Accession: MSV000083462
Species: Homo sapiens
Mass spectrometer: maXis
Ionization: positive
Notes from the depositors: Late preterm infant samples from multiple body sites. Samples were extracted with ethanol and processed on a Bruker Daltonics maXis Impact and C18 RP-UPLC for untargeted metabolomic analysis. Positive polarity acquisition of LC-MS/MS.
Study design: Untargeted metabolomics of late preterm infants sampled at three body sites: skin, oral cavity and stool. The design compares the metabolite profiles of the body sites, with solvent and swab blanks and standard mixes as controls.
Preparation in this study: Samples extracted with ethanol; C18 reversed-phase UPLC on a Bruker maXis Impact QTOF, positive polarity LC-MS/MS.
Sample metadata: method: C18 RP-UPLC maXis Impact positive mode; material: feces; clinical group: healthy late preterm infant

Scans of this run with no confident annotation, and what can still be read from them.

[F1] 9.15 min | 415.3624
81.071	0.088 [C6H9+]
95.088	0.103
109.102	0.123 [C8H13+]
133.104	0.069
135.081	0.061 [C9H11O+]
135.117	0.070 [C10H15+]
149.136	0.058
157.104	0.056
159.120	0.112
173.134	0.071 [C13H17+]
175.113	0.128 [C12H15O+]
379.342	0.117
397.350	0.244 [C28H45O+]
415.362	1.000 [C28H47O2+ (precursor)]
Interpretation: C28H47O2+; most likely C28H46O2 as [M+H]+. No structure assigned. This scan alone may not settle the call.
Chance of each structure for C28H46O2 [M+H]+: CC(C)C(C)CCC(C)C1CCC2C3C(C=O)=C4CC(O)CCC4(C)C3CCC12C, p=0.16 | CCC(CCCC1CCC2C3C(=O)C=C4CC(O)CCC4(C)C3CCC12C)C(C)C, p=0.09 | CC(CCCC(C)(C)C)C1CCC2C3C(=O)C=C4CC(O)CCC4(C)C3CCC12C, p=0.07 | 7-Ketocampesterol, CC(C)C(C)CCC(C)C1CCC2C3C(=O)C=C4CC(O)CCC4(C)C3CCC12C, p=0.06 | C=C1C(O)CC(=CC=C2CCCC3(C)C2CCC3C(C)CCCC(C)(C)C)CC1O, p=0.04 | none of these, p=0.58

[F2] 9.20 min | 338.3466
81.071	0.474 [C6H9+]
83.086	0.846 [C6H11+]
95.086	0.705 [C7H11+]
97.066	0.455 [C6H9O+]
97.102	1.000 [C7H13+]
100.077	0.609 [C5H10NO+]
107.087	0.562 [C8H11+]
109.102	0.556 [C8H13+]
111.082	0.544 [C7H11O+]
114.092	0.611 [C6H12NO+]
121.102	0.696 [C9H13+]
135.118	0.766 [C10H15+]
149.134	0.701 [C11H17+]
338.347	0.887
Interpretation: C22H44NO+; most likely C22H43NO as [M+H]+. No structure assigned. Likely class: Fatty Acyls.

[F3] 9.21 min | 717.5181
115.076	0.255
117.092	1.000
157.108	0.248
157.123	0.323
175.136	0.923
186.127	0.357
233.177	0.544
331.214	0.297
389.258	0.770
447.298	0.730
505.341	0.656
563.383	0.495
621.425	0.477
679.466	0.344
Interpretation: Tentative formulas, best first: C40H69N4O7+ 0.10.

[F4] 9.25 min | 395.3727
81.071	0.245 [C6H9+]
95.086	0.305 [C7H11+]
105.071	0.275 [C8H9+]
107.087	0.223 [C8H11+]
109.102	0.232 [C8H13+]
131.087	0.312 [C10H11+]
133.103	0.437 [C10H13+]
145.103	0.973 [C11H13+]
147.119	0.535 [C11H15+]
157.103	0.229 [C12H13+]
159.119	1.000 [C12H15+]
161.134	0.242 [C12H17+]
173.135	0.285 [C13H17+]
395.373	0.749
Interpretation: Ion formula probably C29H47+. Likely class: Steroids and steroid derivatives. This scan alone may not settle the call.
Chance of each structure: Ikshusterol, CCC(CCC(C)C1CCC2C3C(O)C=C4CC(O)CCC4(C)C3CCC12C)C(C)C as [M+H-2H2O]+, p=0.13 | Stigmast-4-ene-3,6-diol, CCC(CCC(C)C1CCC2C3CC(O)C4=CC(O)CCC4(C)C3CCC12C)C(C)C as [M+H-2H2O]+, p=0.03 | CCC(CCC(C)C1CCC2C3C=CC4=CC=CCC4(C)C3CCC12C)C(C)C as [M+H]+, p=0.03 | none of these, p=0.81

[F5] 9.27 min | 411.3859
67.056	0.056 [C5H7+]
81.071	0.063 [C6H9+]
95.087	0.050 [C7H11+]
97.101	0.060 [C7H13+]
107.087	0.063 [C8H11+]
109.102	1.000 [C8H13+]
110.105	0.124
133.105	0.074
147.120	0.076
159.120	0.140
161.136	0.064
199.150	0.068
213.168	0.075
395.373	0.147
Interpretation: C26H51O3+; most likely C26H50O3 as [M+H]+. No structure assigned. This scan alone may not settle the call.

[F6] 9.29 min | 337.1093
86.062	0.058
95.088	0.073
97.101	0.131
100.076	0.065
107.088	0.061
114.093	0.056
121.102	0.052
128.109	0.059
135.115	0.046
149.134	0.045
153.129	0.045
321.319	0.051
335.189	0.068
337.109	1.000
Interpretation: Ion formula probably C18H18NaO5+. This scan alone may not settle the call.

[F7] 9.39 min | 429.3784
95.086	0.097 [C7H11+]
109.103	0.065 [C8H13+]
123.118	0.058 [C9H15+]
133.103	0.060 [C10H13+]
135.120	0.063
147.118	0.055 [C11H15+]
157.103	0.051
159.119	0.110 [C12H15+]
175.114	0.164
189.129	0.050 [C13H17O+]
393.356	0.105 [C29H45+]
411.368	0.288
412.371	0.102
429.378	1.000 [C29H49O2+ (precursor)]
Interpretation: Composition C29H49O2+; not identified further.

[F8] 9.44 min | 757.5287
117.092	0.039 [C6H13O2+]
157.106	0.017
175.135	0.037
186.126	0.016
233.177	0.015
331.213	0.013
389.254	0.037
447.297	0.046
505.341	0.043
563.381	0.041
621.426	0.029
679.466	0.029
737.510	0.021
757.529	1.000 [C42H75N2NaO6P+ (precursor)]
Interpretation: Ion formula probably C42H75N2NaO6P+. This ion alone may not settle the call.
